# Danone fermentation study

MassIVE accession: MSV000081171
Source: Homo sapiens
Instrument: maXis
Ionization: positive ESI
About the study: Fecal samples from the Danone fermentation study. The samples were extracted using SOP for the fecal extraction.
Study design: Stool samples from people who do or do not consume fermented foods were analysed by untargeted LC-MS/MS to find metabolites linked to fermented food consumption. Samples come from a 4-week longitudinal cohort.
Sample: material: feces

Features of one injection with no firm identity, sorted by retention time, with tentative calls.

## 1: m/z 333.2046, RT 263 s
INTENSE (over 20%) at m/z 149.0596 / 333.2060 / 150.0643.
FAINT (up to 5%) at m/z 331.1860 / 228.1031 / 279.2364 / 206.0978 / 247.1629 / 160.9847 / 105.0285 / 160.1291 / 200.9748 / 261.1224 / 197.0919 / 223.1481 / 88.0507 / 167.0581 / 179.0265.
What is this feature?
Composition C20H29O4+; not identified further. This scan alone may not settle the call.

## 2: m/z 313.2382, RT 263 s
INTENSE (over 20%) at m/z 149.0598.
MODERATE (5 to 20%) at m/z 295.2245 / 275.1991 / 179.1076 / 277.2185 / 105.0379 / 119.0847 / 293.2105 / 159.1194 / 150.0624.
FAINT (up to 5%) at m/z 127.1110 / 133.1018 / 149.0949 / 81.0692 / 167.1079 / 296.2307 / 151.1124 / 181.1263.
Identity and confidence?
Tentative composition C18H33O4+.

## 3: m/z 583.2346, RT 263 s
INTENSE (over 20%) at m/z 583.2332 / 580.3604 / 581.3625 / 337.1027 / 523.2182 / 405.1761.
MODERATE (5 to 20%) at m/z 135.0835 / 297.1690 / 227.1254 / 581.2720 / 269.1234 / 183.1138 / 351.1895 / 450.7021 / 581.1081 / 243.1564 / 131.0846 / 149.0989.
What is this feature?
Tentative composition C26H40NaO13+. This scan alone may not settle the call.

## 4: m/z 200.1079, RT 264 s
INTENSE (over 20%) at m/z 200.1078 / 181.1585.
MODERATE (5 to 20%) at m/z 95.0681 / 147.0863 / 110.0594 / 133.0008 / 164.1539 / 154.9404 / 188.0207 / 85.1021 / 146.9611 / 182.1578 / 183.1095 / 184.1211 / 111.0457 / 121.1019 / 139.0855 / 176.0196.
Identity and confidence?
Tentative composition C13H14NO+. This scan alone may not settle the call.

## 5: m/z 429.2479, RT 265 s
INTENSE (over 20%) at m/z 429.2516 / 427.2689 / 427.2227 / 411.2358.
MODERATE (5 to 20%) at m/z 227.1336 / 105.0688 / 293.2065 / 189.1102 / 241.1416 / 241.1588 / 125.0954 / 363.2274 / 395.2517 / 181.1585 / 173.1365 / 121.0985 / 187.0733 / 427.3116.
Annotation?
Mass differences fit H2O to 411.2358.

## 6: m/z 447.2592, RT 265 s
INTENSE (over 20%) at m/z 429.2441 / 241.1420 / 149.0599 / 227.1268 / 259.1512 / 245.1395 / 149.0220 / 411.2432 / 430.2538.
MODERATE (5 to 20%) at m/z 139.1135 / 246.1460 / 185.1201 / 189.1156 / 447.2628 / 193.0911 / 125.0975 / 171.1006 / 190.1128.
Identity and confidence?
Composition C22H39O9+; not identified further. This scan alone may not settle the call.

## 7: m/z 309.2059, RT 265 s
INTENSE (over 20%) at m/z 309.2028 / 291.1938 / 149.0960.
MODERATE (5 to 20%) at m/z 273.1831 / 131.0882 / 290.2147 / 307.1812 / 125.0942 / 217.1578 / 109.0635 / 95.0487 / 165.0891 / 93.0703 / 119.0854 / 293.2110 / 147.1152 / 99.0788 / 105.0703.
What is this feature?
Small ions: 149.0960 C10H13O+, 119.0854 C9H11+, 93.0703 C7H9+.

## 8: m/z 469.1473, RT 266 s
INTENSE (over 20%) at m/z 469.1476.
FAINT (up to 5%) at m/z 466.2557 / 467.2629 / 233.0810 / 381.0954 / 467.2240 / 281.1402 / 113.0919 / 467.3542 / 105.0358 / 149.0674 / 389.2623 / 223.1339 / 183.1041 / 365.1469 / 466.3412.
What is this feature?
Composition C23H26NaO9+; not identified further. This scan alone may not settle the call.

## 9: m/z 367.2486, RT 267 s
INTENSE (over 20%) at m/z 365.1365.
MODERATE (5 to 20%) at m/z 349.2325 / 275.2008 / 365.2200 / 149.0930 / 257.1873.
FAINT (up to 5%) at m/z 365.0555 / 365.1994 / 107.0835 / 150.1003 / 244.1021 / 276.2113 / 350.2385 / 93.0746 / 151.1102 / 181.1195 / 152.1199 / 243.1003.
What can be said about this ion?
Tentative composition C21H35O5+. This scan alone may not settle the call. Much of the strong signal is not assigned to this ion.

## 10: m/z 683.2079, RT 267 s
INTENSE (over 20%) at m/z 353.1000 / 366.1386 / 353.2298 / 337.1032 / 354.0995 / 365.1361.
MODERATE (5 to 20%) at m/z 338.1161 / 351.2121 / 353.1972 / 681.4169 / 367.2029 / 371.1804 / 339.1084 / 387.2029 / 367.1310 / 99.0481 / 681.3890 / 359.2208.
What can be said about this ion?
Tentative composition C36H36NaO12+. This scan alone may not settle the call.

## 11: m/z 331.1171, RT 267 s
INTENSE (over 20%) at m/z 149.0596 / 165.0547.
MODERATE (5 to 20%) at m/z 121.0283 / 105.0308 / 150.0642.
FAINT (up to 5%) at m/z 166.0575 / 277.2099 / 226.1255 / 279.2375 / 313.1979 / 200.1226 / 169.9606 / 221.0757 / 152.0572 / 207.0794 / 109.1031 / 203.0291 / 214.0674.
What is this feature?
C18H19O6+; most likely C18H18O6 as [M+H]+. No structure assigned. Likely class: Benzene and substituted derivatives.
Structure candidates for C18H18O6 [M+H]+, most likely first: O=C(OCCOCCOC(=O)c1ccc(O)cc1)c1ccccc1 (in silico) 0.16; O=C(OCCOCCOC(=O)c1ccccc1O)c1ccccc1 (in silico) 0.03; not listed 0.81

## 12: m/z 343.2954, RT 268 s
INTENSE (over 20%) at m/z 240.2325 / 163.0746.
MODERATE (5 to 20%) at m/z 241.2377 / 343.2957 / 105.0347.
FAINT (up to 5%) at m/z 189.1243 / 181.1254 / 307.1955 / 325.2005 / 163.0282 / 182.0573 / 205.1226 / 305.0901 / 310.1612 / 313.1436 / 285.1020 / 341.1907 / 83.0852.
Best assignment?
Tentative composition C19H39N2O3+. This scan alone may not settle the call.

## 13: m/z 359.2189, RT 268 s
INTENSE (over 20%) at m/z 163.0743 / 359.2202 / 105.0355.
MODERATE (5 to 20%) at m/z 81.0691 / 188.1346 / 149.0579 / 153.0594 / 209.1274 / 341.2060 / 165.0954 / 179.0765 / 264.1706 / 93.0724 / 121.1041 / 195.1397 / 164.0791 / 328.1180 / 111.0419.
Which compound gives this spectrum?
Tentative composition C20H32NaO4+. This scan alone may not settle the call.

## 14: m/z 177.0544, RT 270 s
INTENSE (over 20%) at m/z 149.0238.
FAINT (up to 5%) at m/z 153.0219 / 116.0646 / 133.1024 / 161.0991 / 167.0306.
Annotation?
Tentative composition C10H9O3+.
Structure candidates for C10H10O4 [M+H-H2O]+, most likely first: Monoethyl phthalate, CCOC(=O)c1ccccc1C(=O)O 0.21; not listed 0.79

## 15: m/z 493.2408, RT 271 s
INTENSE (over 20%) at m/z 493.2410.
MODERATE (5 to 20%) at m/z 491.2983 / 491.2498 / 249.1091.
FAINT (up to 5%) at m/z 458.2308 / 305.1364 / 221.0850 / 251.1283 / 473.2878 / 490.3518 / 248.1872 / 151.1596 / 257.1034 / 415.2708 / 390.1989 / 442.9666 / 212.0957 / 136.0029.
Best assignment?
Tentative composition C24H38NaO9+. This ion alone may not settle the call.

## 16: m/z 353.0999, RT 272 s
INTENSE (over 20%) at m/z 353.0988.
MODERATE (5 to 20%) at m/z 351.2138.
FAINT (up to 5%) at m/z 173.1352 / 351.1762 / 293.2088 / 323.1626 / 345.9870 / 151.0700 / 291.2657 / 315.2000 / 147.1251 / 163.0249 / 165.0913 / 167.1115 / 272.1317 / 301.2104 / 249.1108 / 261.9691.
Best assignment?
Tentative composition C18H18NaO6+. This scan alone may not settle the call.

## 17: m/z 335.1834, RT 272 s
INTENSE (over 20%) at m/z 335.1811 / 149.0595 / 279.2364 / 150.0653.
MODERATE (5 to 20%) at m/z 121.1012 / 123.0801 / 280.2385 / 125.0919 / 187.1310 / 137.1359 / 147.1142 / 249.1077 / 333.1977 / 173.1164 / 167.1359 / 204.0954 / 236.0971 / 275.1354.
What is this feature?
Tentative composition C17H28NaO5+. This ion alone may not settle the call.

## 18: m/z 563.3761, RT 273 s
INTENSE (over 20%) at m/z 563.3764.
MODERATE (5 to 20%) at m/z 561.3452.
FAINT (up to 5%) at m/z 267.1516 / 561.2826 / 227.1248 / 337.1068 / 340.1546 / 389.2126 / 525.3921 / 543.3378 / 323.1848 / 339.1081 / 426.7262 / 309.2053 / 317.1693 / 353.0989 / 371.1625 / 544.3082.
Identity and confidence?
Tentative composition C27H56NaO10+. This ion alone may not settle the call.

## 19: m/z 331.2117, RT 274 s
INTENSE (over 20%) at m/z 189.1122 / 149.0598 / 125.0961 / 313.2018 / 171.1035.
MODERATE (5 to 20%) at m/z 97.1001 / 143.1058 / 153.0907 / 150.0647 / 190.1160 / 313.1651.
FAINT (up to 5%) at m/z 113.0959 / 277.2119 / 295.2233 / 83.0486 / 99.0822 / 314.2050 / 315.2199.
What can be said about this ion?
Tentative composition C17H31O6+.
Structure candidates for C17H30O6 [M+H]+, most likely first: O=C(O)CCCCCCCOC(=O)CCCCCCCC(=O)O (in silico) 0.10; not listed 0.90

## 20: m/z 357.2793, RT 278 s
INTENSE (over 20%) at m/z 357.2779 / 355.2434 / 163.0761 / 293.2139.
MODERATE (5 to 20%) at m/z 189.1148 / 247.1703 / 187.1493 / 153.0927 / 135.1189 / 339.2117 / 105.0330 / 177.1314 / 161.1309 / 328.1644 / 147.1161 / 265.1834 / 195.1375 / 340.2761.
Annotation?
Composition C24H37O2+; not identified further. This scan alone may not settle the call.

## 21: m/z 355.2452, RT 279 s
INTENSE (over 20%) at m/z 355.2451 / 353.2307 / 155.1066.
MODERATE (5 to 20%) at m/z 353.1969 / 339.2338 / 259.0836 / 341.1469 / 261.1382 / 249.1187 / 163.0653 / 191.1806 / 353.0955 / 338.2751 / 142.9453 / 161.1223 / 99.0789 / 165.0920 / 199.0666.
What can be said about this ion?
Tentative composition C18H36NaO5+. This ion alone may not settle the call.

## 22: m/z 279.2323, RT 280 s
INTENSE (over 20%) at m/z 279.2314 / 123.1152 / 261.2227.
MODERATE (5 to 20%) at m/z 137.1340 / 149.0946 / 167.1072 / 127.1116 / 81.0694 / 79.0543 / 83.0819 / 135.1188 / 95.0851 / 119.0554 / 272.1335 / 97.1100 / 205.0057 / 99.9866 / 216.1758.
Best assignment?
Composition C18H31O2+; not identified further.

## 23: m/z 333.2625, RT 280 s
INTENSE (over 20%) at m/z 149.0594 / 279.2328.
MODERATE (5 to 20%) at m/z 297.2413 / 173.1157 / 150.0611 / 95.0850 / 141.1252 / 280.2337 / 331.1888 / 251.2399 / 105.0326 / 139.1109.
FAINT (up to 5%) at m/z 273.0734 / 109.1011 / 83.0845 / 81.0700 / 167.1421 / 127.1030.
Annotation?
Tentative composition C18H37O5+. This scan alone may not settle the call.

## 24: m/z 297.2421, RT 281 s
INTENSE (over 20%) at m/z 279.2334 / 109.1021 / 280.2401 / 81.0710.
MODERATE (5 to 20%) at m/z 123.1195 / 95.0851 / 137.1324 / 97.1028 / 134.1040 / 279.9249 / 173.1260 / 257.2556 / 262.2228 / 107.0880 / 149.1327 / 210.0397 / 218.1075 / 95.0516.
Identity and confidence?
Composition C18H33O3+; not identified further.

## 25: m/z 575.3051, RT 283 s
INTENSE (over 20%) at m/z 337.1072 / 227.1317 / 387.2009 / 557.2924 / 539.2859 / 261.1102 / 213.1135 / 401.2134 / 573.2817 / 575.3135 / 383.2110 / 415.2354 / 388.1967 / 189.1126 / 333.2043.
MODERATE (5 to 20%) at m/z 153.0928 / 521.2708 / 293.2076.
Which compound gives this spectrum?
Tentative composition C28H47O12+. This scan alone may not settle the call.
